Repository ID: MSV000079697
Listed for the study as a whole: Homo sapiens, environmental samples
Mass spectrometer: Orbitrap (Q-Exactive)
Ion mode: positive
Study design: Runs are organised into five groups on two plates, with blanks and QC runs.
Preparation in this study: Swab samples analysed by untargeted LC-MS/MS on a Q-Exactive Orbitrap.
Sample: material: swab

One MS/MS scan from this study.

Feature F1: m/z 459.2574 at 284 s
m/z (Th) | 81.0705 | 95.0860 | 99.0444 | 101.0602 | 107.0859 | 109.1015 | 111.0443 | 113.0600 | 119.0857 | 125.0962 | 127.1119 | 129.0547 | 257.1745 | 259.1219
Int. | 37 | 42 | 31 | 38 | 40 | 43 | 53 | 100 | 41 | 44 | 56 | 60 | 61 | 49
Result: Small ions: 129.0547 C6H9O3+, 127.1119 C8H15O+, 119.0857 C9H11+, 113.0600 C6H9O2+, 111.0443 C6H7O2+, 109.1015 C8H13+, 107.0859 C8H11+, 101.0602 C5H9O2+, 99.0444 C5H7O2+, 95.0860 C7H11+, 81.0705 C6H9+. Candidate ion formulas, none certain: C23H39O9+ (score 0.45, explains 90%). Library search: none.
